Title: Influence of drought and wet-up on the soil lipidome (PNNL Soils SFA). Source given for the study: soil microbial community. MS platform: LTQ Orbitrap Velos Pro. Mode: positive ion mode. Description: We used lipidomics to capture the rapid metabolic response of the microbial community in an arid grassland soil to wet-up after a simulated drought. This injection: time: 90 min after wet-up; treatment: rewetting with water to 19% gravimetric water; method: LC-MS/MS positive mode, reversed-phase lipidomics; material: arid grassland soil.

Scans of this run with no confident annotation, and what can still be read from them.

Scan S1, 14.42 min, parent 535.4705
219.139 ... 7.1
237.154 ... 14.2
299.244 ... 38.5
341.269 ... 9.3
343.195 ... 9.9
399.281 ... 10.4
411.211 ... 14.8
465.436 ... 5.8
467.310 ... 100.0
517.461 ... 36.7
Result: Mass differences fit H2O to 517.461. Ion formula probably C34H63O4+. Much of the strong signal is not assigned to this ion.

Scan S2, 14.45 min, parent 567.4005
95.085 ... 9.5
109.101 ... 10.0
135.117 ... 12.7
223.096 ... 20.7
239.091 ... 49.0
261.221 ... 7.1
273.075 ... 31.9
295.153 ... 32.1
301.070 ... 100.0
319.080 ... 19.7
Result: By mass alone: 135.117 C10H15+, 109.101 C8H13+, 95.085 C7H11+.

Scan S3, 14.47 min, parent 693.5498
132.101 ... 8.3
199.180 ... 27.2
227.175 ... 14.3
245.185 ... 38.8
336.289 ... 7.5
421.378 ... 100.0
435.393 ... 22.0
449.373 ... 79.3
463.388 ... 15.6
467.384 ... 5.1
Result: By mass alone: 132.101 C6H14NO2+. Ranked ion formulas (unconfirmed): C37H78N2O7P+ (score 0.09, explains 100%).

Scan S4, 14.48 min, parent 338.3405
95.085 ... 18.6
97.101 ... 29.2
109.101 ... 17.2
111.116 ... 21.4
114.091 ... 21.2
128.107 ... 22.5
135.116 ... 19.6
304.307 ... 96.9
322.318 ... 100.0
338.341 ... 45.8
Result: Composition C22H44NO+; not identified further.

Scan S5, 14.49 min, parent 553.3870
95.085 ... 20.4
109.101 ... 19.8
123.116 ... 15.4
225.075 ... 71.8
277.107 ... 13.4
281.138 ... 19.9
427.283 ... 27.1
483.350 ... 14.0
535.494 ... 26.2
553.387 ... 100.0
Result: C35H53O5+; most likely C35H52O5 as [M+H]+. No structure assigned.

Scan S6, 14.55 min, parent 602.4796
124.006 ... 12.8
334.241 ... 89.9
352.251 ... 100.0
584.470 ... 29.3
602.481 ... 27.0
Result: Mass differences fit H2O to 584.470. Ion formula probably C34H68NO5S+. A better scan would help confirm this.

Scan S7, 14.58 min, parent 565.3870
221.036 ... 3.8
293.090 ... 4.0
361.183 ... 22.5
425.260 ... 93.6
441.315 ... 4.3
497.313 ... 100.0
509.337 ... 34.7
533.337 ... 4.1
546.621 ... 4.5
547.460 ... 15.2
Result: Ion formula probably C36H53O5+. A better scan would help confirm this. Much of the strong signal is not assigned to this ion.

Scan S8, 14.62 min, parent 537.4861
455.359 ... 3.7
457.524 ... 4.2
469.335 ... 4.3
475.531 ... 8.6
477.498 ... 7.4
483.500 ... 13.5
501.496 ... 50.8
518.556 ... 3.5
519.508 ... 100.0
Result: Composition C34H65O4+; not identified further. A better scan would help confirm this. Much of the strong signal is not assigned to this ion.

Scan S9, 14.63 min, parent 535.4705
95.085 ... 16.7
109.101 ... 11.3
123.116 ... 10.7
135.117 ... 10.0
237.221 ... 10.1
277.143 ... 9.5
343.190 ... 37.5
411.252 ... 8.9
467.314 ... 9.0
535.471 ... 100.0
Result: By mass alone: 123.116 C9H15+, 109.101 C8H13+, 95.085 C7H11+.

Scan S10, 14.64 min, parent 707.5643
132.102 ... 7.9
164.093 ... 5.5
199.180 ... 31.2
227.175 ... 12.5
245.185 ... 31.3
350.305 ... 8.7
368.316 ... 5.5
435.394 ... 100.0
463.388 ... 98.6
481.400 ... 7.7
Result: By mass alone: 132.102 C6H14NO2+. Ranked ion formulas (unconfirmed): C38H80N2O7P+ (score 0.08, explains 94%).

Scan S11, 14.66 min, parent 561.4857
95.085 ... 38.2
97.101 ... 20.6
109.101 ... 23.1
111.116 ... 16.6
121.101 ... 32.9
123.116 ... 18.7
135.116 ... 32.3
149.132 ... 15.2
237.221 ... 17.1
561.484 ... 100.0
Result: Ion formula probably C36H65O4+.

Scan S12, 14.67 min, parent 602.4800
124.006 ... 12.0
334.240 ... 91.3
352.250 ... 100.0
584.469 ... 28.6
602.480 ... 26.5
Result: Mass differences fit H2O to 584.469. Ion formula probably C34H68NO5S+. A better scan would help confirm this.

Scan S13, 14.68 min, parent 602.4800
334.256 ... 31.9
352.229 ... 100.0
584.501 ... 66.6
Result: Ion formula probably C34H68NO5S+. A better scan would help confirm this.

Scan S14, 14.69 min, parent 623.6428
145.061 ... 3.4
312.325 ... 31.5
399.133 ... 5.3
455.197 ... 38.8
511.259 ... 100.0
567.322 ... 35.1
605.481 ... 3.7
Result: Ion formula probably C40H83N2O2+. A better scan would help confirm this. Much of the strong signal is not assigned to this ion.

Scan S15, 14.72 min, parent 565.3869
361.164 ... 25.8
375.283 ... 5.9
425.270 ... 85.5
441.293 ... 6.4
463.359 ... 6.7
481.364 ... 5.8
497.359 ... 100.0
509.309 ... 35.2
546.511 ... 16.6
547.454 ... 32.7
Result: Ion formula probably C36H53O5+. A better scan would help confirm this.

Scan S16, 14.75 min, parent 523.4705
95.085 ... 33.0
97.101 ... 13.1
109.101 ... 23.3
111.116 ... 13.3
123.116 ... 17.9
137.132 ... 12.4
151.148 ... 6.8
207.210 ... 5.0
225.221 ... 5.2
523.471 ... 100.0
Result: Ion formula probably C33H63O4+.

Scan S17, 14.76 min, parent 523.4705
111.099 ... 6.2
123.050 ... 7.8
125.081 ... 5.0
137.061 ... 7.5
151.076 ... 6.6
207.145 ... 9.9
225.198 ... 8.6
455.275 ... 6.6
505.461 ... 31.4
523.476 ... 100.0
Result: Mass differences fit H2O to 505.461. By mass alone: 125.081 C5H9N4+.

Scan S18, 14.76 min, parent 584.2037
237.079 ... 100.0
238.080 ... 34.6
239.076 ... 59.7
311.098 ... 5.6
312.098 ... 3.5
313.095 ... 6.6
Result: Ranked ion formulas (unconfirmed): C29H34N3O8S+ (score 0.15, explains 100%).

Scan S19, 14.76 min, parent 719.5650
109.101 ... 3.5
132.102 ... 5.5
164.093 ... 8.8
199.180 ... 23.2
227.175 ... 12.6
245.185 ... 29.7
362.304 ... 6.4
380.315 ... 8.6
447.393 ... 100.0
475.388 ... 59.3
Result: By mass alone: 164.093 C7H10N5+, 132.102 C6H14NO2+. Ranked ion formulas (unconfirmed): C39H80N2O7P+ (score 0.18, explains 89%).

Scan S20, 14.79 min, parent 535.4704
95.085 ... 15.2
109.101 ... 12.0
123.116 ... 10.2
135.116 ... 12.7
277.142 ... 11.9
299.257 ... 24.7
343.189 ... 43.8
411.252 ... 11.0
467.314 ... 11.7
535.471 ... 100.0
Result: By mass alone: 135.116 C10H15+, 109.101 C8H13+, 95.085 C7H11+.

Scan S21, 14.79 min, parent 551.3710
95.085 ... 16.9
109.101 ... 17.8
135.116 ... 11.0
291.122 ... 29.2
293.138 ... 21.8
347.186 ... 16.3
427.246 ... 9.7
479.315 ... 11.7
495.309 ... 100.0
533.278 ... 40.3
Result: Mass differences fit C4H8 to 495.309. By mass alone: 135.116 C10H15+, 109.101 C8H13+, 95.085 C7H11+.

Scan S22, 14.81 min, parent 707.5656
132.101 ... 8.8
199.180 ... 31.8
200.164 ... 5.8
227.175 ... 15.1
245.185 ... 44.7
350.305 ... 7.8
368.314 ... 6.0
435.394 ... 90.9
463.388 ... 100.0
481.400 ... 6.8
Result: By mass alone: 132.101 C6H14NO2+. Ranked ion formulas (unconfirmed): C38H80N2O7P+ (score 0.09, explains 95%).

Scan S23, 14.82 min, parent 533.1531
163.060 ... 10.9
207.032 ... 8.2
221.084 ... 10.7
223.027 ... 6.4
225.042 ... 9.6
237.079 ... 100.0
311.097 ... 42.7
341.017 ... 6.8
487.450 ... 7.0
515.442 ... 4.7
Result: Ranked ion formulas (unconfirmed): C20H29N4O11S+ (score 0.15, explains 89%).

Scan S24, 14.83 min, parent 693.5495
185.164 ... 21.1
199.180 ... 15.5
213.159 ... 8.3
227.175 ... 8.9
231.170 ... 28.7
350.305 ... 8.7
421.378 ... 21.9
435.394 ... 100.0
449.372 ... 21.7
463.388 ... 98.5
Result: Unassigned.

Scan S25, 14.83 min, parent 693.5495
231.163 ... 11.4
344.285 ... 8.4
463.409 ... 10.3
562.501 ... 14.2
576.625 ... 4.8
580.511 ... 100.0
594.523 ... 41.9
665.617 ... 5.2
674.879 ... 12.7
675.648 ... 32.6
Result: Reads as inorganic or metal-containing ion.

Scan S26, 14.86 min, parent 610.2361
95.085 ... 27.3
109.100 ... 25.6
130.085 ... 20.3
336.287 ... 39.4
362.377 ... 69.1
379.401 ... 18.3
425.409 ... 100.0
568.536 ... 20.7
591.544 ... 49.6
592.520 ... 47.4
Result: By mass alone: 109.100 C8H13+, 95.085 C7H11+.

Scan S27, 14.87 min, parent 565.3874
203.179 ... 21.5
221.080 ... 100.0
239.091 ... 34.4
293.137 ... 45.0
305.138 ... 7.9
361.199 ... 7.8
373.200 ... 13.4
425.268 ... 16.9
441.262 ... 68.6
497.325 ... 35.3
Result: Mass differences fit C5H8 to 497.325. C36H53O5+; most likely C36H52O5 as [M+H]+. No structure assigned.
Chance of each structure for C36H52O5 [M+H]+: CCC(C)C(=O)C12C(=O)C3=C(OC(C)(C)C4OC34)C(CC=C(C)C)(CC(CC=C(C)C)C1(C)CCC=C(C)C)C2=O (in silico), p=14%; other, p=86%

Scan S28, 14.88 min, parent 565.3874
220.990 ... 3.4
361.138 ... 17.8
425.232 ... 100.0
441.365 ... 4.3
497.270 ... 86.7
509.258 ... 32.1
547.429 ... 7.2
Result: Ion formula probably C36H53O5+. A better scan would help confirm this. Much of the strong signal is not assigned to this ion.

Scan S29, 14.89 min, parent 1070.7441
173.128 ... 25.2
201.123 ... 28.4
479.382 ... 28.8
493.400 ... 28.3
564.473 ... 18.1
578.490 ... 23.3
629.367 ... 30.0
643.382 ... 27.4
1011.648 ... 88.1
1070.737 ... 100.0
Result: Unassigned.

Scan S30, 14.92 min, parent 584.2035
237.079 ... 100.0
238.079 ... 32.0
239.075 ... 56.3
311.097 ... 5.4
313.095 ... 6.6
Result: Ranked ion formulas (unconfirmed): C29H34N3O8S+ (score 0.16, explains 100%).

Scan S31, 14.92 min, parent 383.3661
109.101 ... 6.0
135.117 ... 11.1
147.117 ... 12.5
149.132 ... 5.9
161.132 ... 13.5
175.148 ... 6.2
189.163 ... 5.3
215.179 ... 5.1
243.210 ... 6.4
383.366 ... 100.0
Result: Composition C28H47+; not identified further. Likely class: Steroids and steroid derivatives.
Chance of each structure: Campesterol, CC(C)C(C)CCC(C)C1CCC2C3CC=C4CC(O)CCC4(C)C3CCC12C as [M+H-H2O]+, p=30%; 6alpha-hydroxycampestanol, CC(C)C(C)CCC(C)C1CCC2C3CC(O)C4CC(O)CCC4(C)C3CCC12C as [M+H-2H2O]+, p=4%; other, p=66%

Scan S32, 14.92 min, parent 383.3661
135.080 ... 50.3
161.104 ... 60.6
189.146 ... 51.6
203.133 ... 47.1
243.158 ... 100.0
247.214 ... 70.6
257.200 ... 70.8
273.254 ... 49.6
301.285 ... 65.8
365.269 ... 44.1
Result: Composition C28H47+; not identified further. A better scan would help confirm this. Much of the strong signal is not assigned to this ion.

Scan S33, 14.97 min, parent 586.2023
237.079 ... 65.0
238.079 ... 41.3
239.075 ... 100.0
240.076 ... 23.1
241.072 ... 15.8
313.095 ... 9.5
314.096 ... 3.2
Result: Ranked ion formulas (unconfirmed): C31H33NNaO9+ (score 0.08, explains 100%).

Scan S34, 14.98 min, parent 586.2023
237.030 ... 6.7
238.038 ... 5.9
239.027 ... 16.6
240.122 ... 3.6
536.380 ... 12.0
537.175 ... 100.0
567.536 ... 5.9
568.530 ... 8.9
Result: Ranked ion formulas (unconfirmed): C31H33NNaO9+ (score 0.11, explains 67%).
